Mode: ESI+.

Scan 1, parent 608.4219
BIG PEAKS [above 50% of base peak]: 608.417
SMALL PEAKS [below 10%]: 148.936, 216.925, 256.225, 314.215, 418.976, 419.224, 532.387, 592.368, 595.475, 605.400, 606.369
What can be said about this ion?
Ion formula probably C36H60NNaO3P+. This ion alone may not settle the call. Retention time: 8.2 min.

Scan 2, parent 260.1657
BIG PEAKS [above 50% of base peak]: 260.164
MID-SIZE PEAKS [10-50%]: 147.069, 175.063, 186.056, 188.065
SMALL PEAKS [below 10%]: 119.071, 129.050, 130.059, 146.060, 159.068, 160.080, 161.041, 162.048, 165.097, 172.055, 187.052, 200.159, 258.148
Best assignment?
Ion formula probably C16H22NO2+. Retention time: 6.1 min.

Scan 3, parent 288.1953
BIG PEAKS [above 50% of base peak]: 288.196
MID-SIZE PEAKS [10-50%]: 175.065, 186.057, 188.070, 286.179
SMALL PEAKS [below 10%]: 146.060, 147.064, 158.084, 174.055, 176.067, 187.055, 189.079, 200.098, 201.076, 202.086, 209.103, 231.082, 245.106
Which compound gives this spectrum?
The ion is C18H26NO2+. Retention time: 5.5 min.

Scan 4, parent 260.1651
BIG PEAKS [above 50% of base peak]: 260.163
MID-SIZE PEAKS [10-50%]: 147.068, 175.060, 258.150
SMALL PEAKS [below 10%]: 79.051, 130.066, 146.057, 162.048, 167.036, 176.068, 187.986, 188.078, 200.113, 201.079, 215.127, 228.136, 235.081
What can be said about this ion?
Likely formula C16H21NO2 ([M+H]+, ion C16H22NO2+). Retention time: 5.6 min.

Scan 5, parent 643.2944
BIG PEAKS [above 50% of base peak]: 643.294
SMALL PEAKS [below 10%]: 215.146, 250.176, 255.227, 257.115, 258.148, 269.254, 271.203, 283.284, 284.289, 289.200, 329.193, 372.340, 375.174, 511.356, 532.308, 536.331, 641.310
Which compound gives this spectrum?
The ion is C33H50NaO7P2+. This ion alone may not settle the call. Retention time: 7.1 min.

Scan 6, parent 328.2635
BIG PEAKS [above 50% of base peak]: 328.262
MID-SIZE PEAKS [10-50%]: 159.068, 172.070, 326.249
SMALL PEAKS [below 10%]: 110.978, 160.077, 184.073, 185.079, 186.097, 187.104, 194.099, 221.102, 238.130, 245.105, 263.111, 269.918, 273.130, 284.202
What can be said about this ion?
Ion formula probably C22H34NO+. This scan alone may not settle the call. Retention time: 5.7 min.

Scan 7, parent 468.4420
BIG PEAKS [above 50% of base peak]: 311.289, 368.351 [C23H46NO2+]
MID-SIZE PEAKS [10-50%]: 312.289 [C19H38NO2+], 328.327, 369.349 [C27H45+ (loss of C2H13NO3)], 468.441 [C29H58NO3+ (precursor)]
SMALL PEAKS [below 10%]: 85.060, 145.057, 267.165, 295.039, 309.174, 329.344 [C21H45O2+], 330.048, 330.314
Which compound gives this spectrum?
Tentatively CCCCCCCCCCCCCCCCCC(=O)OCCN1C(C)(C)CC(O)CC1(C)C or a related isomer (C29H57NO3, [M+H]+). Likely class: Fatty Acyls. This scan alone may not settle the call. Confidence 0.64. Retention time: 5.9 min.
Candidates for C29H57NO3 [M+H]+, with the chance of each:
CCCCCCCCCCCCCCCCCC(=O)OCCN1C(C)(C)CC(O)CC1(C)C 64%
none of these 36%

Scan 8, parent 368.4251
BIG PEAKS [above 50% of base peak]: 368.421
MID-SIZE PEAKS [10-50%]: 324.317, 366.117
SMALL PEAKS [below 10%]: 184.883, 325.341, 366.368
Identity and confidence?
Ion formula probably C25H54N+. Retention time: 8.0 min.

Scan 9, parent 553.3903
BIG PEAKS [above 50% of base peak]: 313.182
MID-SIZE PEAKS [10-50%]: 314.184, 550.631, 553.385 [C30H58NaO5S+ (precursor)]
SMALL PEAKS [below 10%]: 263.196 [C15H28NaO2+], 315.176, 551.632
What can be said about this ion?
Ion formula probably C30H58NaO5S+. Confidence 0.71. Retention time: 7.8 min.
Candidates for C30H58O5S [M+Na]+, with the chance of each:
Didodecyl 3,3'-sulphinylbispropionate, CCCCCCCCCCCCOC(=O)CC[S+]([O-])CCC(=O)OCCCCCCCCCCCC 37%
none of these 63%

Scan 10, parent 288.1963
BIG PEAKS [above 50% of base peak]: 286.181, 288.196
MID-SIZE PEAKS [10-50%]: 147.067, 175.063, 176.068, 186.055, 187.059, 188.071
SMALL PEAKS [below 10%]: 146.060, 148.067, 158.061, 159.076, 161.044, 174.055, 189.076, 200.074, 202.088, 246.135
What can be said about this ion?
The ion is C18H26NO2+. Retention time: 6.7 min.

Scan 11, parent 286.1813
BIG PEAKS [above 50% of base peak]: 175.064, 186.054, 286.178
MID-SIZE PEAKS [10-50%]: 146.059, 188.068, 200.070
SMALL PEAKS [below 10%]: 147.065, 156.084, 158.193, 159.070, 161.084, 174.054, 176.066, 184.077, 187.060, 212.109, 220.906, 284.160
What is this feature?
Probably not a sample metabolite as such: calcium adduct ion, CaC15H29NNa+. Confidence 0.79. Retention time: 7.1 min.

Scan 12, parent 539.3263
BIG PEAKS [above 50% of base peak]: 497.279 [C28H43NaO4P+ (loss of C3H6)]
MID-SIZE PEAKS [10-50%]: 498.283, 537.399
SMALL PEAKS [below 10%]: 244.219, 285.172, 441.212 [C24H35NaO4P+ (loss of C7H14)]
Annotation?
Likely formula C31H49O4P ([M+Na]+, ion C31H49NaO4P+). This ion alone may not settle the call. Confidence 0.76. Retention time: 7.4 min.

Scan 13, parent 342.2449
BIG PEAKS [above 50% of base peak]: 342.245 [C22H32NO2+ (precursor)]
MID-SIZE PEAKS [10-50%]: 159.068, 172.078
SMALL PEAKS [below 10%]: 144.084, 147.022, 173.084, 175.065, 186.091 [C12H12NO+], 198.091 [C13H12NO+], 200.109 [C13H14NO+], 216.094, 227.127, 228.135, 240.228, 244.137, 258.149 [C16H20NO2+ (loss of C6H12)], 324.249, 340.227
Annotation?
Ion formula probably C22H32NO2+. This scan alone may not settle the call. Confidence 0.85. Retention time: 5.3 min.

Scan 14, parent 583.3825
BIG PEAKS [above 50% of base peak]: 583.384 [C30H56NaO9+ (precursor)]
MID-SIZE PEAKS [10-50%]: 71.048 [C4H7O+], 187.054, 239.163, 286.180, 369.359, 385.217 [C18H34NaO7+], 433.229, 437.328, 438.325
SMALL PEAKS [below 10%]: 240.162, 260.171, 285.205, 311.304, 314.218, 327.231, 441.319, 511.373
Identity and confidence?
Likely formula C30H56O9 ([M+Na]+, ion C30H56NaO9+). Likely class: Fatty Acyls. This scan alone may not settle the call. Confidence 0.90. Retention time: 6.4 min.
Candidates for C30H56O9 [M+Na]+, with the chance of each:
CCCCCCCCCC(CC(=O)O)OC(=O)CC(CCCCCCCCC)OC1OC(C)C(O)C(O)C1O 45%
none of these 55%

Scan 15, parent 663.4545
BIG PEAKS [above 50% of base peak]: 495.265 [C30H40O4P+], 551.330 [C34H48O4P+]
MID-SIZE PEAKS [10-50%]: 383.141 [C22H24O4P+], 439.204 [C26H32O4P+], 440.202, 496.269, 552.327, 607.389 [C38H56O4P+ (loss of C4H8)], 663.449 [C42H64O4P+ (precursor)]
SMALL PEAKS [below 10%]: 327.085, 384.140, 497.268, 553.346 [C34H50O4P+], 608.396, 659.745
What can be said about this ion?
[M+H]+ of C42H63O4P, probably Tris(2,4-di-tert-butylphenyl)phosphate, CC(C)(C)c1ccc(OP(=O)(Oc2ccc(C(C)(C)C)cc2C(C)(C)C)Oc2ccc(C(C)(C)C)cc2C(C)(C)C)c(C(C)(C)C)c1. Likely class: Organic phosphoric acids and derivatives. Confidence 0.83. Retention time: 7.6 min.
Candidates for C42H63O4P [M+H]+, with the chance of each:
Tris(2,4-di-tert-butylphenyl)phosphate, CC(C)(C)c1ccc(OP(=O)(Oc2ccc(C(C)(C)C)cc2C(C)(C)C)Oc2ccc(C(C)(C)C)cc2C(C)(C)C)c(C(C)(C)C)c1 83%
none of these 17%

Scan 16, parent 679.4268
BIG PEAKS [above 50% of base peak]: 153.127 [C10H17O+], 163.147 [C12H19+], 171.139 [C10H19O2+], 181.158 [C12H21O+], 199.171 [C12H23O2+]
MID-SIZE PEAKS [10-50%]: 129.054 [C6H9O3+], 135.119, 147.067, 153.055 [C8H9O3+], 164.150, 172.141, 182.163, 189.149 [C10H21O3+], 275.111 [C12H19O7+], 293.122 [C12H21O8+]
SMALL PEAKS [below 10%]: 111.113, 200.169, 239.090 [C12H15O5+]
Annotation?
Tentatively CCCCCCCCCC(CC(=O)OC(CCCCCCC)CC(=O)O)OC1OC(C)C(O)C(O)C1OC1OC(C)C(O)C(O)C1O or a related isomer (C34H62O13, [M+H]+). Likely class: Fatty Acyls. Confidence 0.52. Retention time: 5.4 min.
Candidates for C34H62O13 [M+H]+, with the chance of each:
CCCCCCCCCC(CC(=O)OC(CCCCCCC)CC(=O)O)OC1OC(C)C(O)C(O)C1OC1OC(C)C(O)C(O)C1O 18%
CCCCCCCCCC(CC(=O)O)OC(=O)CC(CCCCCCC)OC1OC(C)C(O)C(O)C1OC1OC(C)C(O)C(O)C1O 14%
none of these 68%

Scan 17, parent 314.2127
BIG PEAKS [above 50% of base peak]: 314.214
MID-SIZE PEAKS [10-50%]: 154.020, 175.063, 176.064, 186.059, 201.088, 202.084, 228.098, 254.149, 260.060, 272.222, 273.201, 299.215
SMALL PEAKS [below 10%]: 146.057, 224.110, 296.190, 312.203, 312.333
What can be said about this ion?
Ion formula probably C20H28NO2+. This scan alone may not settle the call. Retention time: 6.9 min.

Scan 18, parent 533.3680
BIG PEAKS [above 50% of base peak]: 153.129 [C10H17O+], 163.149 [C12H19+], 171.137 [C10H19O2+], 181.159 [C12H21O+]
MID-SIZE PEAKS [10-50%]: 81.070 [C6H9+], 95.087 [C7H11+], 107.084 [C8H11+], 111.081 [C7H11O+], 135.115, 139.110 [C9H15O+], 154.129, 182.159, 199.167 [C12H23O2+], 200.171
SMALL PEAKS [below 10%]: 83.087 [C6H11+], 93.068, 115.077, 172.143
What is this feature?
Tentatively CCCCCCCCCC(CC(=O)OC(CCCCCCC)CC(=O)O)OC1OC(C)C(O)C(O)C1O or a related isomer (C28H52O9, [M+H]+). Likely class: Fatty Acyls. Confidence 0.52. Retention time: 5.9 min.
Candidates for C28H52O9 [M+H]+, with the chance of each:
CCCCCCCCCC(CC(=O)OC(CCCCCCC)CC(=O)O)OC1OC(C)C(O)C(O)C1O 26%
CCCCCCCCCC(CC(=O)O)OC(=O)CC(CCCCCCC)OC1OC(C)C(O)C(O)C1O 18%
none of these 56%

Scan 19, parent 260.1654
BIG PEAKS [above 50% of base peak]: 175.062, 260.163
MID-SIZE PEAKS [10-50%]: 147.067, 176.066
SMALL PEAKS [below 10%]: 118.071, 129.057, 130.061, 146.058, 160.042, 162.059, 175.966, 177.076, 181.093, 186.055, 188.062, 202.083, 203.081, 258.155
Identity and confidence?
Tentatively 2-heptyl-3-hydroxy-4(1H)-Quinolone, CCCCCCCc1nc2ccccc2c(O)c1O (C16H21NO2, [M+H]+). Confidence 0.65. Retention time: 7.2 min.
Candidates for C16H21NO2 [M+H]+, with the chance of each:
2-heptyl-3-hydroxy-4(1H)-Quinolone, CCCCCCCc1nc2ccccc2c(O)c1O 65%
none of these 35%

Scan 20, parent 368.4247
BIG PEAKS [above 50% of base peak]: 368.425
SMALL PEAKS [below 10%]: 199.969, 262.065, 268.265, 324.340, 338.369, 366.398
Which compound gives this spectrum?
Ion formula probably C25H54N+. This scan alone may not settle the call. Retention time: 7.1 min.

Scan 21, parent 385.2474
BIG PEAKS [above 50% of base peak]: 160.994, 273.121 [C11H21N4S2+]
MID-SIZE PEAKS [10-50%]: 102.011, 274.121, 385.244 [C19H37N4S2+ (precursor)]
SMALL PEAKS [below 10%]: 118.973 [C2H3N2S2+], 161.996, 275.117
What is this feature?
Likely formula C19H36N4S2 ([M+H]+, ion C19H37N4S2+). Confidence 0.83. Retention time: 7.3 min.
Candidates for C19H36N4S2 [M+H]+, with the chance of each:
4,6-bis(octylsulfanyl)-1,3,5-triazin-2-amine, CCCCCCCCSc1nc(N)nc(SCCCCCCCC)n1 23%
6-(dioctylamino)-1H-1,3,5-triazine-2,4-dithione, CCCCCCCCN(CCCCCCCC)c1nc(=S)[nH]c(=S)[nH]1 9%
CCCCC(CC)CSc1nc(N)nc(SCC(CC)CCCC)n1 (in silico) 7%
6-[bis(2-ethylhexyl)amino]-1H-1,3,5-triazine-2,4-dithione, CCCCC(CC)CN(CC(CC)CCCC)c1nc(=S)[nH]c(=S)[nH]1 3%
none of these 58%

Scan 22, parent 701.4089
BIG PEAKS [above 50% of base peak]: 315.106, 701.407 [C34H62NaO13+ (precursor)]
MID-SIZE PEAKS [10-50%]: 169.047 [C6H10NaO4+], 409.291, 410.295, 503.247, 555.345 [C28H52NaO9+]
SMALL PEAKS [below 10%]: 171.064, 185.009 [C7H5O6+], 211.131, 245.034, 316.107, 333.116, 357.183, 391.165, 531.278, 537.228, 556.346
Which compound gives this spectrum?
Tentatively CCCCCCCCCC(CC(=O)O)OC(=O)CC(CCCCCCC)OC1OC(C)C(O)C(O)C1OC1OC(C)C(O)C(O)C1O or a related isomer (C34H62O13, [M+Na]+). Likely class: Fatty Acyls. Confidence 0.52. Retention time: 5.4 min.
Candidates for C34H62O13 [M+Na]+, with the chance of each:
CCCCCCCCCC(CC(=O)O)OC(=O)CC(CCCCCCC)OC1OC(C)C(O)C(O)C1OC1OC(C)C(O)C(O)C1O 38%
none of these 62%

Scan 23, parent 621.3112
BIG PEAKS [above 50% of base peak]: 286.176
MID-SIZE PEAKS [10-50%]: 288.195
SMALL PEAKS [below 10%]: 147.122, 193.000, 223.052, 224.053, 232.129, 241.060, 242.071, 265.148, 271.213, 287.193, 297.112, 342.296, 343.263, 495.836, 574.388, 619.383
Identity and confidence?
The ion is C33H51O7P2+. This scan alone may not settle the call. Retention time: 7.2 min.

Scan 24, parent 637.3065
BIG PEAKS [above 50% of base peak]: 337.025, 393.090 [C15H23O8P2+], 581.245 [C29H43O8P2+ (loss of C4H8)]
MID-SIZE PEAKS [10-50%]: 147.118 [C11H15+], 239.048, 260.993, 338.031, 525.180 [C25H35O8P2+], 582.248, 637.311 [C33H51O8P2+ (precursor)]
SMALL PEAKS [below 10%]: 141.072, 151.013, 163.013, 295.113 [C22H15O+], 394.083, 469.121 [C21H27O8P2+], 526.187, 583.247
Best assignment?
Ion formula probably C33H51O8P2+. Confidence 0.58. Retention time: 6.3 min.
Candidates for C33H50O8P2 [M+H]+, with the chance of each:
CC(C)(C)c1ccc(OP2(=O)OCC3(CO2)COP(=O)(Oc2ccc(C(C)(C)C)cc2C(C)(C)C)OC3)c(C(C)(C)C)c1 47%
none of these 53%

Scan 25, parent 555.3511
BIG PEAKS [above 50% of base peak]: 409.290 [C22H42NaO5+], 555.351 [C28H52NaO9+ (precursor)]
MID-SIZE PEAKS [10-50%]: 211.131, 239.163, 357.187, 410.298
SMALL PEAKS [below 10%]: 185.087, 203.021, 237.119, 271.119 [C13H19O6+], 276.148, 305.126 [C13H21O8+], 313.088 [C12H18NaO8+], 358.189, 385.212, 419.265, 451.231, 534.679
What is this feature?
Ion formula probably C28H52NaO9+. Confidence 0.53. Retention time: 5.7 min.

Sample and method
Organism or sample type: Pseudomonas aeruginosa
Acquired on: microTOF LC
Extract: ethyl acetate/methanol
Strain: PA14
Genotype: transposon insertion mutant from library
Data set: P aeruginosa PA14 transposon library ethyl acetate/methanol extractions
